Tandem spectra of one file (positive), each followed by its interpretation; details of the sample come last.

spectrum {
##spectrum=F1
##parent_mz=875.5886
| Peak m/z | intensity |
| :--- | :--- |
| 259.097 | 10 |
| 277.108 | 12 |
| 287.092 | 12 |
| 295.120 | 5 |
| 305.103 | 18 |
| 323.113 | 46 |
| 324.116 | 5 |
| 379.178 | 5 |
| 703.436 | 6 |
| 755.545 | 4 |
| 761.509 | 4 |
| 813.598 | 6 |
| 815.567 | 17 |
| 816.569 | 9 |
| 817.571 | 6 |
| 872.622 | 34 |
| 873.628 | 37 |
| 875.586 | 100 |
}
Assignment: Ion formula probably C48H84NaO12+. (p = 0.57). tR 733 s.
Peak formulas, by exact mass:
  259.097 C15H15O4+
  277.108 C15H17O5+
  295.120 C15H19O6+
  379.178 C20H27O7+
  703.436 C38H64NaO10+ (loss of C10H20O2)
  761.509 C42H74NaO10+ (loss of C6H10O2)
  817.571 C46H82NaO10+ (loss of C2H2O2)
  875.586 C48H84NaO12+ precursor

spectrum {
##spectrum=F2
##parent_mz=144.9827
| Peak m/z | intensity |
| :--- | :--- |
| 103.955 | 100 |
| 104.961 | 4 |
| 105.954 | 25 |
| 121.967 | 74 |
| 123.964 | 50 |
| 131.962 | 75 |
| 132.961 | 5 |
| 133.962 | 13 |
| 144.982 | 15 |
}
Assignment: Likely inorganic or metal-containing ion. (p = 0.80). tR 752 s.

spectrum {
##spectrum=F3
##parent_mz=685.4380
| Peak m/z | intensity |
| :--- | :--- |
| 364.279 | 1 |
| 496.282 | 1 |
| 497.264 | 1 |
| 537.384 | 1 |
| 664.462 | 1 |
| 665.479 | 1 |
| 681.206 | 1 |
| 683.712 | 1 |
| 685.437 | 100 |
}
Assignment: Composition C42H63NaO4P+; not identified further. This ion alone may not settle the call. tR 765 s.

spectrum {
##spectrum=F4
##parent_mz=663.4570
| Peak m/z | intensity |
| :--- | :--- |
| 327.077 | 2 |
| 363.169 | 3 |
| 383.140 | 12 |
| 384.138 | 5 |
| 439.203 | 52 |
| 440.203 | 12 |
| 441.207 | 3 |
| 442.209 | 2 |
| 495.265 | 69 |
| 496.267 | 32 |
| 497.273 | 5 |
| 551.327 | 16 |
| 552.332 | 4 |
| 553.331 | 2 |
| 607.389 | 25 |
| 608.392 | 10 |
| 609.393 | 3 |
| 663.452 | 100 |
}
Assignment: [M+H]+ of C42H63O4P; probably Tris(2,4-di-tert-butylphenyl)phosphate, CC(C)(C)c1ccc(OP(=O)(Oc2ccc(C(C)(C)C)cc2C(C)(C)C)Oc2ccc(C(C)(C)C)cc2C(C)(C)C)c(C(C)(C)C)c1 or a near isomer. Class: Organic phosphoric acids and derivatives. (p = 0.75). tR 767 s.
Peak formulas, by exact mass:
  363.169 C20H28O4P+
  383.140 C22H24O4P+
  439.203 C26H32O4P+
  495.265 C30H40O4P+ (loss of C12H24)
  551.327 C34H48O4P+ (loss of C8H16)
  607.389 C38H56O4P+ (loss of C4H8)
  663.452 C42H64O4P+ precursor
Ranked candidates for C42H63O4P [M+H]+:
  Tris(2,4-di-tert-butylphenyl)phosphate, CC(C)(C)c1ccc(OP(=O)(Oc2ccc(C(C)(C)C)cc2C(C)(C)C)Oc2ccc(C(C)(C)C)cc2C(C)(C)C)c(C(C)(C)C)c1 (42%)
  other (58%)

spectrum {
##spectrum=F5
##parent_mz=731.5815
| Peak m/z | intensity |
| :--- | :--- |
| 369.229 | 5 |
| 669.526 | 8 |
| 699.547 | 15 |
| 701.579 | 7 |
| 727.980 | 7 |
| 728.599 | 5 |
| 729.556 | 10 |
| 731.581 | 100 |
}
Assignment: Ion formula probably C43H80NaO7+. This ion alone may not settle the call. tR 810 s.

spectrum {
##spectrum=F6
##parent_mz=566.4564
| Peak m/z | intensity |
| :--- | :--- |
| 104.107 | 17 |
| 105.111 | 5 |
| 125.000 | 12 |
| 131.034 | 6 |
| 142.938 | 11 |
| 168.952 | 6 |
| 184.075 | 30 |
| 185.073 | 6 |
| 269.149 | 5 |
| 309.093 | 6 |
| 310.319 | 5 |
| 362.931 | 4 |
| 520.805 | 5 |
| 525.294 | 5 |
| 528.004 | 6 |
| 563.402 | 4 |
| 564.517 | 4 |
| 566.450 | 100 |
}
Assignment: Ion formula probably C30H65NO6P+. tR 853 s.

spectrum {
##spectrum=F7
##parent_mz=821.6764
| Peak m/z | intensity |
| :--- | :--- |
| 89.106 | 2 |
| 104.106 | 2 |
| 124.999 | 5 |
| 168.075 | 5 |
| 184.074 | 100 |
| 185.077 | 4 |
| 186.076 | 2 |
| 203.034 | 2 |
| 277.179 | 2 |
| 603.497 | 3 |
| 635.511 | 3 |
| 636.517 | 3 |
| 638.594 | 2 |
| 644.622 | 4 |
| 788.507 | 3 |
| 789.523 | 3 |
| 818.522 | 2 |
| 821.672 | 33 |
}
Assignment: Ion formula probably C45H94N2O8P+. (p = 0.62). tR 854 s.

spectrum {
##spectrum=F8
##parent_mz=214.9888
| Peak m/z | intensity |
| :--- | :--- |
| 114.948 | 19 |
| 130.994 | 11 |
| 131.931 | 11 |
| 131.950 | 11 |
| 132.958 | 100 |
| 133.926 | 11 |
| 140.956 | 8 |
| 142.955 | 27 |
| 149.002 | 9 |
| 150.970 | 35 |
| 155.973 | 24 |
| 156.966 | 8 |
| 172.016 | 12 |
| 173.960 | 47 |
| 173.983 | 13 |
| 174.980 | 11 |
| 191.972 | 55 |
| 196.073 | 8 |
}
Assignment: Likely inorganic or metal-containing ion. (p = 0.80). tR 861 s.

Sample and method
Species: Cyanobacteria
Instrument: maXis
Study design: A crude extract library of field-collected marine cyanobacteria from Panama and the Red Sea, profiled by LC-MS/MS for natural product discovery. Each run is a different field collection, with no designed comparison between groups.
Preparation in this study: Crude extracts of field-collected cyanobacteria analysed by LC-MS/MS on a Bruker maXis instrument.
Run details: method: maXis LC-MS/MS; material: field-collected marine cyanobacteria crude extract
Data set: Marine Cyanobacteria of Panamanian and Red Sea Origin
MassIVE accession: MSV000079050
